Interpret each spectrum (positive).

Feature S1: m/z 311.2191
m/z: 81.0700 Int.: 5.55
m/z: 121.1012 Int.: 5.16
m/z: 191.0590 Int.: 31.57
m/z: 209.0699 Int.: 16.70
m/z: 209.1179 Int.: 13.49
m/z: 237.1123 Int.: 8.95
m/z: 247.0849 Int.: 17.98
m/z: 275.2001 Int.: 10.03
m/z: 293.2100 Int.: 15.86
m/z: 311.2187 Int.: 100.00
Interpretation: Fragments with one fitting formula: 81.0700 C6H9+. No formula scored well. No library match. Elutes at 375 s.

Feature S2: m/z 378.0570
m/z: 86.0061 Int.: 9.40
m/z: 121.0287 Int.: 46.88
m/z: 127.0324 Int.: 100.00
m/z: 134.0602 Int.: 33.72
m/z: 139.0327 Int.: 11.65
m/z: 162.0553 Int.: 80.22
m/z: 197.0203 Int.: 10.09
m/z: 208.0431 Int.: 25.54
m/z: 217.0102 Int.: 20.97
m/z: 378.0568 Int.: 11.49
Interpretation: Candidate ion formulas, none certain: C16H16N3O4S2+ (93% of fragment height); C10H17N3NaO9S+ (93% of fragment height). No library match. Elutes at 354 s.

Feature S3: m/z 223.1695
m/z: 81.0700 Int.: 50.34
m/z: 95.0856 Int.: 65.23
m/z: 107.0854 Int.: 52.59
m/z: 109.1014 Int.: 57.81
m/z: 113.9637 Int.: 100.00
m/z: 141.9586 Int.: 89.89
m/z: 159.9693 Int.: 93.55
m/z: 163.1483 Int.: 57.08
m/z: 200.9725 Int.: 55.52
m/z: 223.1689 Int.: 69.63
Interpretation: Tentative composition C14H23O2+. (p = 0.57). Elutes at 356 s.
Annotated peaks: m/z 223.1689 precursor | m/z 163.1483 C12H19+ | m/z 109.1014 C8H13+ | m/z 107.0854 C8H11+ | m/z 95.0856 C7H11+ | m/z 81.0700 C6H9+

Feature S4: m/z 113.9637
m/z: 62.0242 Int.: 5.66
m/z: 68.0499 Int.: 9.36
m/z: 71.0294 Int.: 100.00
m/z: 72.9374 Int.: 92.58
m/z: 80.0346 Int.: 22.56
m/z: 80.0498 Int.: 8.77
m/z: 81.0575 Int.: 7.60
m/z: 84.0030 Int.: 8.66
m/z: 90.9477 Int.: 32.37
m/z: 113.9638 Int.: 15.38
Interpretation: Likely iron adduct ion: FeC2H4NO+. This scan alone may not settle the call. (p = 0.95). Elutes at 353 s.

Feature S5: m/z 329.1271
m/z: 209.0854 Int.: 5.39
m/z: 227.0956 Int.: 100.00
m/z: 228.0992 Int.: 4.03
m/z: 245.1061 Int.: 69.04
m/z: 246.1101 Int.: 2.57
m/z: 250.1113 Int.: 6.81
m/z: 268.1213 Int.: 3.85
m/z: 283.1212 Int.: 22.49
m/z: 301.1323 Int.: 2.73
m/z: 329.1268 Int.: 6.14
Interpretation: Mass differences fit CH2O2 to 283.1212. Candidate ion formulas, none certain: C13H21N4O4S+ (87% of fragment height). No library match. Elutes at 360 s.

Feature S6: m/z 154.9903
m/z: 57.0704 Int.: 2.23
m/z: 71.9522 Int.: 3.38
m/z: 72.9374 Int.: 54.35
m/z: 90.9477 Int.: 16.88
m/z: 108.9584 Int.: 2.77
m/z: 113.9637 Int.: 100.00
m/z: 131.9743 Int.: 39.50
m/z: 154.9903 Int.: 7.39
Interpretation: Reads as inorganic or metal-containing ion. (p = 0.80). Elutes at 374 s.

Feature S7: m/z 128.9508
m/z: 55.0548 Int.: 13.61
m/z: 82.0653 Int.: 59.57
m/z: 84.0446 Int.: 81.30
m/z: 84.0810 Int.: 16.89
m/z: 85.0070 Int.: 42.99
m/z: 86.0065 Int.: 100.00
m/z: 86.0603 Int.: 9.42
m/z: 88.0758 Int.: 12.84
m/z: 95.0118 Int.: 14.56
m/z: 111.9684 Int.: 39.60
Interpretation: No formula scored well. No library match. Elutes at 373 s.

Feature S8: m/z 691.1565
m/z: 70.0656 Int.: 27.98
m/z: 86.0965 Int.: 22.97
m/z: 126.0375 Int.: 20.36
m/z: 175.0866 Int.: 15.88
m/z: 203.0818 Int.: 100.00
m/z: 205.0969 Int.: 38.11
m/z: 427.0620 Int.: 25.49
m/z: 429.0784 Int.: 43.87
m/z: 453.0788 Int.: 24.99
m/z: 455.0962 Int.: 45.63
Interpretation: Fragments with one fitting formula: 86.0965 C5H12N+, 70.0656 C4H8N+. Often a marker: 86.0965 (leucine or isoleucine immonium), 70.0656 (proline immonium); isomers are possible. No formula scored well. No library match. Elutes at 359 s.

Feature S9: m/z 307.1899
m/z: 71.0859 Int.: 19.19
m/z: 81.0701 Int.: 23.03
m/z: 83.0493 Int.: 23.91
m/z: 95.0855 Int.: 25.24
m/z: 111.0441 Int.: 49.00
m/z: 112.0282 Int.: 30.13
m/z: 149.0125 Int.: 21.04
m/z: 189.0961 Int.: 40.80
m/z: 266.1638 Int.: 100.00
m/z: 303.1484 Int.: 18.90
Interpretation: Ion formula C18H27O4+; adduct and structure open. This scan alone may not settle the call. Much of the strong signal is not assigned to this ion. Elutes at 383 s.

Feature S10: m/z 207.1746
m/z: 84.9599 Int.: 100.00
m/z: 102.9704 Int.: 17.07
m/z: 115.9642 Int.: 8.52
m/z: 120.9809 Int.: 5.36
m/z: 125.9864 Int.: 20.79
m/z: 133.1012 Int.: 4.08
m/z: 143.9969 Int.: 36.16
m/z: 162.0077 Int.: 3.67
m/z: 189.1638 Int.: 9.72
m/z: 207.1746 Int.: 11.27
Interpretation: Ion formula C14H23O+; adduct and structure open. Much of the strong signal is not assigned to this ion. Elutes at 366 s.

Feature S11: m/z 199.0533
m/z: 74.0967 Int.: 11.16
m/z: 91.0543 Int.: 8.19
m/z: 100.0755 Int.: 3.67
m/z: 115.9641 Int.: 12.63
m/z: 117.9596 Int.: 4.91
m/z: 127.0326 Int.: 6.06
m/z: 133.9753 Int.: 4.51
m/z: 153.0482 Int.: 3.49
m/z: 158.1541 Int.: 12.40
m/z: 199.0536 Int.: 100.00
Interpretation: Mass differences fit CH2O2 to 153.0482. Fragments with one fitting formula: 91.0543 C7H7+. Often a marker: 91.0543 (benzyl or tropylium); isomers are possible. No formula scored well. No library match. Elutes at 357 s.

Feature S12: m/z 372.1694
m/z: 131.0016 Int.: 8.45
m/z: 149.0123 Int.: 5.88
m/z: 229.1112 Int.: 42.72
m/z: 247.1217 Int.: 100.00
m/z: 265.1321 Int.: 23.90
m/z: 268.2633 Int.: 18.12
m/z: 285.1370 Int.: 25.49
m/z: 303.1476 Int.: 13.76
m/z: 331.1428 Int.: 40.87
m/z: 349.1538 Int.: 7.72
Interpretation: No formula scored well. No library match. Elutes at 382 s.

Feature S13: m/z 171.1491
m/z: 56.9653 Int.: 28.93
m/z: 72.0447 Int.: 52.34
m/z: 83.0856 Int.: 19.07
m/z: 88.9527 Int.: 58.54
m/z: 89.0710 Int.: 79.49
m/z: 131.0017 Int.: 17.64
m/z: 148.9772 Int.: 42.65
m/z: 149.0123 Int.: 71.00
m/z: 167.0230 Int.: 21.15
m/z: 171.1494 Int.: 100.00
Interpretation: Ion C9H19N2O+, likely [M+H]+ of C9H18N2O; structure open. Elutes at 357 s.

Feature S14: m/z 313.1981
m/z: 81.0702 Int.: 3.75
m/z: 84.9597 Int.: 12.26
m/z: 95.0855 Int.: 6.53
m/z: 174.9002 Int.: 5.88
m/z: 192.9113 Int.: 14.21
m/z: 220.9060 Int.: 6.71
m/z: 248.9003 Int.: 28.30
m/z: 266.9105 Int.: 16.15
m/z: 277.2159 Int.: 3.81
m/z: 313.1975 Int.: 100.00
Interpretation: Fragments with one fitting formula: 95.0855 C7H11+, 81.0702 C6H9+. No formula scored well. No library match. Elutes at 369 s.

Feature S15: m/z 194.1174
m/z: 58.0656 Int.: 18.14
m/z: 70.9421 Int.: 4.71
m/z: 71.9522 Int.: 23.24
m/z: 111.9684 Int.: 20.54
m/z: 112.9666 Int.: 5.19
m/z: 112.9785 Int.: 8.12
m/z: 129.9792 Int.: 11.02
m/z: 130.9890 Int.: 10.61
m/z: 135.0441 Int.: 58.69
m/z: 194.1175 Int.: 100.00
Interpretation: Ion C11H16NO2+, likely [M]+ of C11H16NO2; structure open. (p = 0.80). Elutes at 354 s.
Structure candidates for C11H16NO2 [M]+, most likely first: (4-carboxyphenyl)methyl-trimethylazanium, C[N+](C)(C)Cc1ccc(C(=O)O)cc1 48% | (3-carboxyphenyl)methyl-trimethylazanium, C[N+](C)(C)Cc1cccc(C(=O)O)c1 3% | none of these 49%
Annotated peaks: m/z 194.1175 precursor | m/z 135.0441 C8H7O2+ | m/z 58.0656 C3H8N+

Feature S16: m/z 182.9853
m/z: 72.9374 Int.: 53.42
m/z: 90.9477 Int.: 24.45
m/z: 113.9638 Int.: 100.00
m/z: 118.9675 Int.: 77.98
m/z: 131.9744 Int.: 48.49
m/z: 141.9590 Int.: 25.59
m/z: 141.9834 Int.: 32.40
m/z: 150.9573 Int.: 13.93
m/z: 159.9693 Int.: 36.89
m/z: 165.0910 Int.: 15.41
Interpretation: Reads as inorganic or metal-containing ion. (p = 0.80). Elutes at 365 s.

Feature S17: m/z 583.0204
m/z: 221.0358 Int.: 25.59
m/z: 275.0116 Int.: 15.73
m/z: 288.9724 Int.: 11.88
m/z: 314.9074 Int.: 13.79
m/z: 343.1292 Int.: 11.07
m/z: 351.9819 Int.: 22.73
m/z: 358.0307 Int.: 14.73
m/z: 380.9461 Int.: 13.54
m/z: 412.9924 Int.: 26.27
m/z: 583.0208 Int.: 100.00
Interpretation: No formula scored well. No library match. Elutes at 373 s.

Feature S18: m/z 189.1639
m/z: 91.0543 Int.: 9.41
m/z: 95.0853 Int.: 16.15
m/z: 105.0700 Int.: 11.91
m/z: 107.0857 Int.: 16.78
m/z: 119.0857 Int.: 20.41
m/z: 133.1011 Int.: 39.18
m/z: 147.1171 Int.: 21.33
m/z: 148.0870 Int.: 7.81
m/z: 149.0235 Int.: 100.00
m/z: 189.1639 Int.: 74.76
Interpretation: Ion formula C14H21+; adduct and structure open. (p = 1.00). Elutes at 368 s.
Structure candidates for C14H22O [M+H-H2O]+, most likely first: C=C(C)C1CCC2(C)CCC(O)C=C2C1 7% | CC1(O)CCC2C=CCC3C(C21)C3(C)C (in silico) 3% | CC1=CC2(C=CC(C)O2)C(C(C)C)CC1 3% | none of these 87%
Annotated peaks: m/z 189.1639 precursor | m/z 147.1171 C11H15+ | m/z 133.1011 C10H13+ | m/z 119.0857 C9H11+ | m/z 107.0857 C8H11+ | m/z 105.0700 C8H9+ | m/z 95.0853 C7H11+ | m/z 91.0543 C7H7+

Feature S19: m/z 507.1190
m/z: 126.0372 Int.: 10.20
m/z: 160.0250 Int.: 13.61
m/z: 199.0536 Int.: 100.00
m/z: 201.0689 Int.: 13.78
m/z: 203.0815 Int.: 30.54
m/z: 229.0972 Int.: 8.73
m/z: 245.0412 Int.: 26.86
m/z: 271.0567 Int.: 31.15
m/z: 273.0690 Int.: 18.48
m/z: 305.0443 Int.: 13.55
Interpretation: Ion C22H27N4O4S3+, likely [M+H]+ of C22H26N4O4S3; structure open. (p = 0.77). Elutes at 373 s.
Annotated peaks: m/z 203.0815 C11H11N2O2+ | m/z 201.0689 C8H13N2O2S+ | m/z 160.0250 C6H10NS2+ | m/z 126.0372 C6H8NS+

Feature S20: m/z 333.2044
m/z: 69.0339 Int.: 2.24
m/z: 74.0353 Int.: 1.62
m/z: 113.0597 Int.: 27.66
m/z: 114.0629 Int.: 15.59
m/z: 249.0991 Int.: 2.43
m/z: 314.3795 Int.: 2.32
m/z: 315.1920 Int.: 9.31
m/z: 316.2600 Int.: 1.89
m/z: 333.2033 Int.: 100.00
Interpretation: Ion C18H30NaO4+, likely [M+Na]+ of C18H30O4; structure open. (p = 0.87). Elutes at 361 s.
Annotated peaks: m/z 333.2033 precursor | m/z 315.1920 C18H28NaO3+ | m/z 113.0597 C6H9O2+ | m/z 69.0339 C4H5O+

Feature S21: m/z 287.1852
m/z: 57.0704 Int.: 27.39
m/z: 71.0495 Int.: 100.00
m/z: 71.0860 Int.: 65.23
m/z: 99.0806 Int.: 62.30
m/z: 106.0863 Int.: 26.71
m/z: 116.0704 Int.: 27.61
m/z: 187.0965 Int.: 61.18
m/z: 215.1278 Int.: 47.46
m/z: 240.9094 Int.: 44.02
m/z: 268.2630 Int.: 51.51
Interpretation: Tentative composition C15H27O5+. This spectrum alone may not be enough to confirm it. (p = 0.72). Elutes at 357 s.
Annotated peaks: m/z 215.1278 C11H19O4+ | m/z 187.0965 C9H15O4+ | m/z 99.0806 C6H11O+ | m/z 71.0860 C5H11+ | m/z 71.0495 C4H7O+ | m/z 57.0704 C4H9+

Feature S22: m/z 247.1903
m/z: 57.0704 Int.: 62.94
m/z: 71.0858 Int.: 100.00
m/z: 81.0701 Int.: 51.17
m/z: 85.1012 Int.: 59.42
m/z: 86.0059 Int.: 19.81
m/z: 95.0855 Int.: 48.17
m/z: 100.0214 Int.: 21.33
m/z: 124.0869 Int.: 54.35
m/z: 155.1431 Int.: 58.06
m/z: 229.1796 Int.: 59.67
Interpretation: Likely the lipid MG 10:0 (C13H26O4, [M+H]+). (p = 0.84). Elutes at 377 s.
Annotated peaks: m/z 229.1796 C13H25O3+ | m/z 155.1431 C10H19O+ | m/z 95.0855 C7H11+ | m/z 85.1012 C6H13+ | m/z 81.0701 C6H9+ | m/z 71.0858 C5H11+ | m/z 57.0704 C4H9+

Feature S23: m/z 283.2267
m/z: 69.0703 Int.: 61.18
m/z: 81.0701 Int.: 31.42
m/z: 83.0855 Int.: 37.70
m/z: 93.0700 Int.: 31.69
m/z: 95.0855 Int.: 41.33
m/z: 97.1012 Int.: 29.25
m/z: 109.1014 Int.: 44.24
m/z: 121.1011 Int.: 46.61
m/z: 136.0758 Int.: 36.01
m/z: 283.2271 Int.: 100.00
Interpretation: Candidate ion formulas, none certain: C17H31O3+ (91% of fragment height). If C17H31O3+: fragments: 121.1011 C9H13+, 109.1014 C8H13+, 97.1012 C7H13+, 95.0855 C7H11+, 93.0700 C7H9+, 83.0855 C6H11+, 81.0701 C6H9+, 69.0703 C5H9+. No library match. Elutes at 367 s.

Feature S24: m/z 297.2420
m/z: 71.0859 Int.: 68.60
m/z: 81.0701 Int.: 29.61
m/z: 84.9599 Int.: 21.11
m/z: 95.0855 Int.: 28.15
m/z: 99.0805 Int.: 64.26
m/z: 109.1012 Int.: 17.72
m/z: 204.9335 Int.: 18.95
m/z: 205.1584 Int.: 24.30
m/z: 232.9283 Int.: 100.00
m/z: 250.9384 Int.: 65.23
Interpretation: Ion formula C18H33O3+; adduct and structure open. (p = 1.00). Elutes at 366 s.
Annotated peaks: m/z 109.1012 C8H13+ | m/z 99.0805 C6H11O+ | m/z 95.0855 C7H11+ | m/z 81.0701 C6H9+ | m/z 71.0859 C5H11+

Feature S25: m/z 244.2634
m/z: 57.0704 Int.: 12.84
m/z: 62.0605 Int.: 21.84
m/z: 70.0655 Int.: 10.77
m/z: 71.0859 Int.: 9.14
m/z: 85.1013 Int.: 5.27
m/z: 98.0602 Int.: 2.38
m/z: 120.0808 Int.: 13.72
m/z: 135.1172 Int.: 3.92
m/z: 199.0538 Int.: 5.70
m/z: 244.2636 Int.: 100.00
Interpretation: Ion C15H34NO+, likely [M+H]+ of C15H33NO; structure open. (p = 0.90). Elutes at 357 s.
Annotated peaks: m/z 244.2636 precursor | m/z 85.1013 C6H13+ | m/z 71.0859 C5H11+ | m/z 70.0655 C4H8N+ | m/z 62.0605 C2H8NO+ | m/z 57.0704 C4H9+

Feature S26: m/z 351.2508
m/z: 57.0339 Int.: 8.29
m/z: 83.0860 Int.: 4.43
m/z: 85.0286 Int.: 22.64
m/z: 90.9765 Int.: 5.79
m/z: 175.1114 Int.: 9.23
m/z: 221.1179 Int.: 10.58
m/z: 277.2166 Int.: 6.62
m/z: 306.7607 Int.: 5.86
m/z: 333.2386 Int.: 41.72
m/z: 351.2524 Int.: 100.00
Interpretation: Tentative composition C19H36NaO4+. Elutes at 372 s.

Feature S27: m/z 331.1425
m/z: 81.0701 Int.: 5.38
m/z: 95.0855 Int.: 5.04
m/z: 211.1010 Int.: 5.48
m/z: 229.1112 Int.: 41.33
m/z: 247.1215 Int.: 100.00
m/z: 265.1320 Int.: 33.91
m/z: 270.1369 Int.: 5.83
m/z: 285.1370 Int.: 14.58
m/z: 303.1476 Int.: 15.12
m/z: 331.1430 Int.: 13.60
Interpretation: Mass differences fit CO to 303.1476, CH2O2 to 285.1370. Fragments with one fitting formula: 95.0855 C7H11+, 81.0701 C6H9+. No formula scored well. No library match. Elutes at 377 s.

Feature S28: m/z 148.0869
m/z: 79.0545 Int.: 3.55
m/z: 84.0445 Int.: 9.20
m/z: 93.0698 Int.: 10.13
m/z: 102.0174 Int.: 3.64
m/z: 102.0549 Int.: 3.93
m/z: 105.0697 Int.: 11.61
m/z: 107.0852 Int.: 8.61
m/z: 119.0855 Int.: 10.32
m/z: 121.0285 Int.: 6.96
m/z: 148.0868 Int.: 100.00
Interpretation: Ion C8H10N3+, likely [M+H]+ of C8H9N3; structure open. Elutes at 372 s.

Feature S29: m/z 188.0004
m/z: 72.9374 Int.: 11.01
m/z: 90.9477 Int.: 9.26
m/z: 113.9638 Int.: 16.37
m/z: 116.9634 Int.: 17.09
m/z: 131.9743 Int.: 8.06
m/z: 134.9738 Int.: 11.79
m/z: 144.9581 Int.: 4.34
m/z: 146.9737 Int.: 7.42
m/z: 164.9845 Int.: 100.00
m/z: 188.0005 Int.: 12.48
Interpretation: Reads as inorganic or metal-containing ion. (p = 0.80). Elutes at 380 s.

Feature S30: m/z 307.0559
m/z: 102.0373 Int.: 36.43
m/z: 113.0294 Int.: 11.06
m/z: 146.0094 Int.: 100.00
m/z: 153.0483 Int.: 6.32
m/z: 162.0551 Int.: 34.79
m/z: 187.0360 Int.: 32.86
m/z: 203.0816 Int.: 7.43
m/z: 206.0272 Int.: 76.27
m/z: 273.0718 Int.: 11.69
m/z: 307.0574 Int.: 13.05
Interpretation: Tentative composition C14H15N2O2S2+. (p = 0.50). Elutes at 353 s.
Annotated peaks: m/z 307.0574 precursor | m/z 206.0272 C10H8NO2S+ | m/z 203.0816 C11H11N2O2+ | m/z 187.0360 C7H11N2S2+ | m/z 162.0551 C9H8NO2+ | m/z 153.0483 C7H9N2S+ | m/z 146.0094 C5H8NS2+ | m/z 102.0373 C4H8NS+

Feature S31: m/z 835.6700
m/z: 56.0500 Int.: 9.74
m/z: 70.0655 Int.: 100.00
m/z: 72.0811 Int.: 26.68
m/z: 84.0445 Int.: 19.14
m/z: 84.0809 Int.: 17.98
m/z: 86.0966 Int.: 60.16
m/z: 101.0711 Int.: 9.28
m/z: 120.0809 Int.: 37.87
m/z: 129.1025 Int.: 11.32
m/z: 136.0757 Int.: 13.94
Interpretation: Fragments with one fitting formula: 136.0757 C8H10NO+, 129.1025 C6H13N2O+, 120.0809 C8H10N+, 101.0711 C4H9N2O+, 86.0966 C5H12N+, 84.0809 C5H10N+, 84.0445 C4H6NO+, 72.0811 C4H10N+, 70.0655 C4H8N+, 56.0500 C3H6N+. Often a marker: 120.0809 (phenylalanine immonium), 86.0966 (leucine or isoleucine immonium), 84.0809 (lysine or pipecolate immonium); isomers are possible. No formula scored well. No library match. Elutes at 376 s.

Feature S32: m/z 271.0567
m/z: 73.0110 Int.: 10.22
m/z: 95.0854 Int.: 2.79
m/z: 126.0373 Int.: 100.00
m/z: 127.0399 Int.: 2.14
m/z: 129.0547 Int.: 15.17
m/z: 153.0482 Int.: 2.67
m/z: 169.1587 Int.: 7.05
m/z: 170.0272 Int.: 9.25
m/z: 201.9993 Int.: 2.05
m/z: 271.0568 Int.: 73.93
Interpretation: Fragments with one fitting formula: 129.0547 C6H9O3+. Candidate ion formulas, none certain: C11H15N2O2S2+ (74% of fragment height). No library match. Elutes at 356 s.

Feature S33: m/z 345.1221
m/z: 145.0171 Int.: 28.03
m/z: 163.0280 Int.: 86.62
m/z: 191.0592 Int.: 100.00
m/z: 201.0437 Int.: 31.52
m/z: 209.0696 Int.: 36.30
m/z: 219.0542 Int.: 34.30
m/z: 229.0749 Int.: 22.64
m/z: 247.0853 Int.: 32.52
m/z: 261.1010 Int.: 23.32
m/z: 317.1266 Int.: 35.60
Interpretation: Reads as metal adduct ion. (p = 0.81). Elutes at 376 s.

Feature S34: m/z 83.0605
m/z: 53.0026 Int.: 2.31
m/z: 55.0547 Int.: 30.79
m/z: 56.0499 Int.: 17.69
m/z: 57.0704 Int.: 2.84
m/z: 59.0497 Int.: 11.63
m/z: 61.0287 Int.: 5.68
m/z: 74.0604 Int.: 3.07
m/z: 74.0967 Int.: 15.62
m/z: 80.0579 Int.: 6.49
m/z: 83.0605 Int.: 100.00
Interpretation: Ion C4H7N2+, likely [M+H]+ of C4H6N2; structure open. Elutes at 380 s.

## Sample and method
Source given for the study: food fermentation metagenome
Mass spectrometer: Q Exactive
Preparation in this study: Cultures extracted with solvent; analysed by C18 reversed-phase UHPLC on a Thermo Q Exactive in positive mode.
Method: C18 RP-UHPLC positive, Q Exactive
Dataset: cheese cultures - Jan 2018
Keywords: cheese, bacteria, fungi, untargeted
